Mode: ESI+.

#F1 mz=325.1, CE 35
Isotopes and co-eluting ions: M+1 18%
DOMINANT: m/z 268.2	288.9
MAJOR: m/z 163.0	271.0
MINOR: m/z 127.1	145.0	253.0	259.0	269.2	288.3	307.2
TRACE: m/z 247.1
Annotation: Ion formula probably C12H21O10+. This spectrum alone may not be enough to confirm it. Eluted at 6.7 min.

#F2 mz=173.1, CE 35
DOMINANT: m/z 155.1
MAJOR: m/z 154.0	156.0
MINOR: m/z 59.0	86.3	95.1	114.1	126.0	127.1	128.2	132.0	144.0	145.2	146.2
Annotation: Ion formula probably C8H17N2O2+. This spectrum alone may not be enough to confirm it. Eluted at 11.7 min.

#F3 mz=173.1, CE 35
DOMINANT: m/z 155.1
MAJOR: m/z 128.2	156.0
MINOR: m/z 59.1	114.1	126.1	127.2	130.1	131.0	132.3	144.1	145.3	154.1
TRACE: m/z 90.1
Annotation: Ion formula probably C8H17N2O2+. This spectrum alone may not be enough to confirm it. The spectrum may be mixed. Eluted at 11.7 min.

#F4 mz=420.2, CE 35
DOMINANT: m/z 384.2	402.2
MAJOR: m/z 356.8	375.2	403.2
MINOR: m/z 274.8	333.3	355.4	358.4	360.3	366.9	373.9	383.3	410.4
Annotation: Ion formula probably C18H30NO10+. This spectrum alone may not be enough to confirm it. Eluted at 12.5 min.

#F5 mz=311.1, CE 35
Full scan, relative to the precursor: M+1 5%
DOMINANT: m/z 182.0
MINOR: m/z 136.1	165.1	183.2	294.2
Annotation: [M+H]+ of C14H18N2O6; best candidate, uncertain: Glutamyltyrosine, NC(CCC(=O)NC(Cc1ccc(O)cc1)C(=O)O)C(=O)O. This spectrum alone may not be enough to confirm it. Eluted at 13.9 min.
Candidates for C14H18N2O6 [M+H]+, with the chance of each: Glutamyltyrosine, NC(CCC(=O)NC(Cc1ccc(O)cc1)C(=O)O)C(=O)O (0.64); other (0.36)

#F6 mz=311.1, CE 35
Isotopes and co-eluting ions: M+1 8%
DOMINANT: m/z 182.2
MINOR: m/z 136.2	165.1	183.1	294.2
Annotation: Ion formula probably C14H19N2O6+. This spectrum alone may not be enough to confirm it. Eluted at 14.0 min.

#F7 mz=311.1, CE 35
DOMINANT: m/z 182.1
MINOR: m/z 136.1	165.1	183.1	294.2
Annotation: Ion formula probably C14H19N2O6+. This spectrum alone may not be enough to confirm it. Eluted at 14.0 min.

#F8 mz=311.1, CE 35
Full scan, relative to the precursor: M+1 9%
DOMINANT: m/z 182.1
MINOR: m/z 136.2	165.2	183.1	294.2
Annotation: [M+H]+ of C14H18N2O6; best candidate, uncertain: Glutamyltyrosine, NC(CCC(=O)NC(Cc1ccc(O)cc1)C(=O)O)C(=O)O. This spectrum alone may not be enough to confirm it. Eluted at 14.0 min.
Candidates for C14H18N2O6 [M+H]+, with the chance of each: Glutamyltyrosine, NC(CCC(=O)NC(Cc1ccc(O)cc1)C(=O)O)C(=O)O (0.65); other (0.35)

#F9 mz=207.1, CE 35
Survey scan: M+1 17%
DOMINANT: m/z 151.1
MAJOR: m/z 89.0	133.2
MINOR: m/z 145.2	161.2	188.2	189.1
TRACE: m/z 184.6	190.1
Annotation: Ion formula probably C11H15N2O2+. This spectrum alone may not be enough to confirm it. Eluted at 14.0 min.

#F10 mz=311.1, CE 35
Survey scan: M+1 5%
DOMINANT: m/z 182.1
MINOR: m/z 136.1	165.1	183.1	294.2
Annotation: [M+H]+ of C14H18N2O6; best candidate, uncertain: Glutamyltyrosine, NC(CCC(=O)NC(Cc1ccc(O)cc1)C(=O)O)C(=O)O. This spectrum alone may not be enough to confirm it. Eluted at 14.1 min.
Candidates for C14H18N2O6 [M+H]+, with the chance of each: Glutamyltyrosine, NC(CCC(=O)NC(Cc1ccc(O)cc1)C(=O)O)C(=O)O (0.63); other (0.37)

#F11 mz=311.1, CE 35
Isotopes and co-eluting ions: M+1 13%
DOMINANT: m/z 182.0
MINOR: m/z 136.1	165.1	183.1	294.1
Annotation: Ion formula probably C14H19N2O6+. This spectrum alone may not be enough to confirm it. Eluted at 14.2 min.

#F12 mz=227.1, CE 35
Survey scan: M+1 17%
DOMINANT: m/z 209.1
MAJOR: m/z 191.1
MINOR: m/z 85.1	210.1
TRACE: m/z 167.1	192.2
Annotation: Ion formula probably C12H19O4+. This spectrum alone may not be enough to confirm it. Eluted at 17.8 min.

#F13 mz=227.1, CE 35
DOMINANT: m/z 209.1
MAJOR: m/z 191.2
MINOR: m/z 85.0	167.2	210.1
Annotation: Ion formula probably C12H19O4+. This spectrum alone may not be enough to confirm it. Eluted at 17.8 min.

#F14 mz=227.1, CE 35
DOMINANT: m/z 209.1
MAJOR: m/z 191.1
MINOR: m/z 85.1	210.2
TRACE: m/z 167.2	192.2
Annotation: Ion formula probably C12H19O4+. This spectrum alone may not be enough to confirm it. Eluted at 17.9 min.

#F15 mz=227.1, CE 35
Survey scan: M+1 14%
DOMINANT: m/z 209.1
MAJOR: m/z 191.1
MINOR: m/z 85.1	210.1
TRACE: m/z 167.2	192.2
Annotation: Ion formula probably C12H19O4+. This spectrum alone may not be enough to confirm it. Eluted at 17.9 min.
Candidates for C12H18O4 [M+H]+, with the chance of each: 12-hydroxyjasmonic acid, O=C(O)CC1CCC(=O)C1CC=CCCO (0.33); other (0.67)

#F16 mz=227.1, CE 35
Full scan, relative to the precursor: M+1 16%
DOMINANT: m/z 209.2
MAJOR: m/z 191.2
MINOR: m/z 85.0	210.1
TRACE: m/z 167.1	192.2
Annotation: Ion formula probably C12H19O4+. This spectrum alone may not be enough to confirm it. Eluted at 18.0 min.

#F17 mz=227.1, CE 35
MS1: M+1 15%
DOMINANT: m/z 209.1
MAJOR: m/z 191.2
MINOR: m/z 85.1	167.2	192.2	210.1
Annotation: Ion formula probably C12H19O4+. This spectrum alone may not be enough to confirm it. Eluted at 18.0 min.
Candidates for C12H18O4 [M+H]+, with the chance of each: 12-hydroxyjasmonic acid, O=C(O)CC1CCC(=O)C1CC=CCCO (0.29); other (0.71)

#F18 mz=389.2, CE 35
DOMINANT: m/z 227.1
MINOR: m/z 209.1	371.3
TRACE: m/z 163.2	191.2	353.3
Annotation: Ion formula probably C19H25N4O5+. This spectrum alone may not be enough to confirm it. The spectrum may be mixed. Eluted at 18.0 min.

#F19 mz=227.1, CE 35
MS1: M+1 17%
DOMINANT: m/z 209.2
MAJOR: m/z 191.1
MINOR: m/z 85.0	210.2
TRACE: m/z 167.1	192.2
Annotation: Ion formula probably C12H19O4+. This spectrum alone may not be enough to confirm it. Eluted at 18.1 min.

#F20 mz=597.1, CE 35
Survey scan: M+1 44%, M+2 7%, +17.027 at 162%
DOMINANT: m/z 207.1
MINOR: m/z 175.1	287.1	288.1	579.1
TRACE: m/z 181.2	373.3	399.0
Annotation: Ion formula probably C30H26N2NaO10+. This spectrum alone may not be enough to confirm it. Eluted at 20.3 min.

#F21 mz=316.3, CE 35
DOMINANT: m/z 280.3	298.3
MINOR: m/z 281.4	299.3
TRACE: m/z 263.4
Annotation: Ion formula probably C18H38NO3+. This spectrum alone may not be enough to confirm it. The spectrum may be mixed. Eluted at 32.0 min.

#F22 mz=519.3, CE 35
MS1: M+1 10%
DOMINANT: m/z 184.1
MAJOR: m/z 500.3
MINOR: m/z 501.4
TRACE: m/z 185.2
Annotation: Ion formula probably C30H47O7+. This spectrum alone may not be enough to confirm it. Eluted at 37.2 min.

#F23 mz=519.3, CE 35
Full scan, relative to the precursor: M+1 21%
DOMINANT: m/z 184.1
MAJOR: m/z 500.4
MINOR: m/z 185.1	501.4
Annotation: Ion formula probably C30H47O7+. This spectrum alone may not be enough to confirm it. Eluted at 37.3 min.

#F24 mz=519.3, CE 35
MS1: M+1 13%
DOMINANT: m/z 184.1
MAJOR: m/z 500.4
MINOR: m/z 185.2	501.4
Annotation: Ion formula probably C30H47O7+. This spectrum alone may not be enough to confirm it. Eluted at 37.3 min.

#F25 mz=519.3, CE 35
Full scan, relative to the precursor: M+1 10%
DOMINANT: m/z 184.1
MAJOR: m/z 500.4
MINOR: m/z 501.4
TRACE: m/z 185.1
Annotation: Ion formula probably C30H47O7+. This spectrum alone may not be enough to confirm it. Eluted at 37.4 min.

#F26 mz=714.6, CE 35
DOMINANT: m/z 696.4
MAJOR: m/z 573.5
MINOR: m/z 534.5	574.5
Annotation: Ion formula probably C40H76NO9+. This spectrum alone may not be enough to confirm it. The spectrum may be mixed. Eluted at 37.9 min.

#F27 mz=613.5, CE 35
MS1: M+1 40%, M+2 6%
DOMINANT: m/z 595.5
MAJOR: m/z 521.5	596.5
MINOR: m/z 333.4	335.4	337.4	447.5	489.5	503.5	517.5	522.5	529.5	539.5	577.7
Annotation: Ion formula probably C39H65O5+. This spectrum alone may not be enough to confirm it. Eluted at 43.8 min.

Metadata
Species named by the depositors: Glycine max
MS platform: LTQ-FT (Thermo Fisher Scientific)
Sample metadata: tissue: green seed; organism: Glycine max; cultivar: Kamogawashichiri
Dataset: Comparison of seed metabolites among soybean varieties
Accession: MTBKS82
